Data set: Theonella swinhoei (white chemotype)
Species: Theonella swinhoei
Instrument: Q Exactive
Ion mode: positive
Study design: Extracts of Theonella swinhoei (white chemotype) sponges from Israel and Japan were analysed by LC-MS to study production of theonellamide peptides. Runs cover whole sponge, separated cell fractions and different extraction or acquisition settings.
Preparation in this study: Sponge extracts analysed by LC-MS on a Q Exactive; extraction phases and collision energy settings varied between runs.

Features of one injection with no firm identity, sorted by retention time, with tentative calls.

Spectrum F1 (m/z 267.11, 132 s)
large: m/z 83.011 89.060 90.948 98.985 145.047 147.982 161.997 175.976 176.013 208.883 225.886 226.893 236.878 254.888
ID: Low-mass fragments fit 89.060 C4H9O2+. Possible markers: 89.060 (polyethylene glycol unit).

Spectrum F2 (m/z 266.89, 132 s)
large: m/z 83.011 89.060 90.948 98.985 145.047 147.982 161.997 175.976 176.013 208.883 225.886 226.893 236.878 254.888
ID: Unassigned.

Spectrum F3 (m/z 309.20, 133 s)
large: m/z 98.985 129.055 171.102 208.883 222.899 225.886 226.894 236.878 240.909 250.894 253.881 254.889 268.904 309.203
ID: Not annotated.

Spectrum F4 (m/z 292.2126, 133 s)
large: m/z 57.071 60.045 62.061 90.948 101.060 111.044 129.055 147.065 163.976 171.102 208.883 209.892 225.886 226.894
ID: Low-mass fragments fit 101.060 C5H9O2+, 62.061 C2H8NO+, 60.045 C2H6NO+.

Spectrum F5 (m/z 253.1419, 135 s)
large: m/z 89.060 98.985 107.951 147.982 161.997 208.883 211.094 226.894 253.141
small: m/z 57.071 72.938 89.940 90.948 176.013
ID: Low-mass fragments fit 89.060 C4H9O2+, 57.071 C4H9+. Possible markers: 89.060 (polyethylene glycol unit).

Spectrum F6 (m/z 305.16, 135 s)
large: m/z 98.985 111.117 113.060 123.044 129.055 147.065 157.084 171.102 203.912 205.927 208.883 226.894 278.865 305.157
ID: Low-mass fragments fit 129.055 C6H9O3+, 113.060 C6H9O2+, 111.117 C8H15+.

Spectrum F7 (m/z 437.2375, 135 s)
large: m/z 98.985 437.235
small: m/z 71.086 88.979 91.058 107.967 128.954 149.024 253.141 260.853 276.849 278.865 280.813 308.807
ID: Low-mass fragments fit 71.086 C5H11+.

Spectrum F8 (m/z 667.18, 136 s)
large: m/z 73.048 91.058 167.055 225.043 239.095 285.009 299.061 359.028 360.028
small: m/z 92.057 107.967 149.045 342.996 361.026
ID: Reads as siloxane background ion.
